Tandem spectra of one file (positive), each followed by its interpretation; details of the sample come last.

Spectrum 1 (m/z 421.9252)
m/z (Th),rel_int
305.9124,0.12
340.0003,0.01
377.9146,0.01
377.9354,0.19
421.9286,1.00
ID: Reads as inorganic or metal-containing ion. RT = 0.4 min

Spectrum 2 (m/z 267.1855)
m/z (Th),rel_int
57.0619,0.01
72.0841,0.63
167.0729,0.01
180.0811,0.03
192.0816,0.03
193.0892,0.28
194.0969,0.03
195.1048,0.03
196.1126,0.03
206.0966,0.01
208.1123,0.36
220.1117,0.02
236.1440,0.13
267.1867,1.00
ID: Likely desipramine, CNCCCN1c2ccccc2CCc2ccccc21 (C18H22N2, [M+H]+). Likely class: Benzazepines. RT = 0.5 min.
Chance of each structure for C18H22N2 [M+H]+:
- desipramine, CNCCCN1c2ccccc2CCc2ccccc21, p=0.85
- other, p=0.15
Annotated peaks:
- 180.0811 C13H10N+ (loss of C5H13N)
- 193.0892 C14H11N+•
- 194.0969 C14H12N+ (piece *N1c2ccccc2CCc2ccccc21)
- 196.1126 C14H14N+ (piece *N1c2ccccc2CCc2ccccc21)
- 208.1123 C15H14N+ (piece *CN1c2ccccc2CCc2ccccc21)
- 236.1440 C17H18N+ (loss of CH5N)
- 267.1867 precursor

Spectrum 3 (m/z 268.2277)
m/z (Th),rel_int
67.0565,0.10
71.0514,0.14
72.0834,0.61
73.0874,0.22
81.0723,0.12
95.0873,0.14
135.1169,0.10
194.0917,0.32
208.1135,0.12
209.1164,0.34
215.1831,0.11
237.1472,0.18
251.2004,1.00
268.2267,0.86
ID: Ion formula probably C16H30NO2+. RT = 0.6 min

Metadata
Sample origin: Homo sapiens
Study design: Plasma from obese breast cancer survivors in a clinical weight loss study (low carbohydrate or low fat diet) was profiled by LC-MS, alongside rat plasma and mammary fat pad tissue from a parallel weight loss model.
Sample metadata: material: plasma; method: QTOF positive mode
Dataset: Metabolomics Workbench ST000661 - GNPS - CHOICE clinical weight loss study
MassIVE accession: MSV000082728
